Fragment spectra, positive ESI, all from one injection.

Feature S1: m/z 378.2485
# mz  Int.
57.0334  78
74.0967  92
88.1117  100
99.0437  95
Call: The ion is C18H36NO7+. A better scan would help confirm this. The spectrum may be mixed. Observed at 18.5 min. Energy setting: 30.
Peaks:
99.0437: C5H7O2+
88.1117: C5H14N+
74.0967: C4H12N+
57.0334: C3H5O+

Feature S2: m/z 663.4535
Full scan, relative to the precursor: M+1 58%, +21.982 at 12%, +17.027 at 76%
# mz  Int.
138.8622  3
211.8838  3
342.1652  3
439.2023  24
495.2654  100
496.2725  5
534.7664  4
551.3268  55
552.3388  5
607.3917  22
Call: [M+H]+ of C42H63O4P, probably Tris(2,4-di-tert-butylphenyl)phosphate, CC(C)(C)c1ccc(OP(=O)(Oc2ccc(C(C)(C)C)cc2C(C)(C)C)Oc2ccc(C(C)(C)C)cc2C(C)(C)C)c(C(C)(C)C)c1. Likely class: Organic phosphoric acids and derivatives. Observed at 18.5 min. Energy setting: 30.
Ranked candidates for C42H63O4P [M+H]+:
81% Tris(2,4-di-tert-butylphenyl)phosphate, CC(C)(C)c1ccc(OP(=O)(Oc2ccc(C(C)(C)C)cc2C(C)(C)C)Oc2ccc(C(C)(C)C)cc2C(C)(C)C)c(C(C)(C)C)c1
19% none of these
Peaks:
607.3917: C38H56O4P+ loss of C4H8
551.3268: C34H48O4P+ loss of C8H16
495.2654: C30H40O4P+ loss of C12H24
439.2023: C26H32O4P+

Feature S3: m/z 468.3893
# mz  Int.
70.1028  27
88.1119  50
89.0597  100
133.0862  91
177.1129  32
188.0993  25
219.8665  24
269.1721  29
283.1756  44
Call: Best ion formula, uncertain: C24H54NO7+. Likely class: Organooxygen compounds. The spectrum may be mixed. Observed at 18.5 min. Energy setting: 30.
Peaks:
283.1756: C12H27O7+ loss of C12H27N

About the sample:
Organism: Caenorhabditis elegans
Instrument: Thermo Orbitrap ID-X Tribrid
Time: day 1 adult
Method: positive mode lipidomics, C18
Genotype: osm-8(dr170) mutant
Material: whole worms (day 1 adults)
Medium: NGM plates with OP50, 51 mM NaCl
Sample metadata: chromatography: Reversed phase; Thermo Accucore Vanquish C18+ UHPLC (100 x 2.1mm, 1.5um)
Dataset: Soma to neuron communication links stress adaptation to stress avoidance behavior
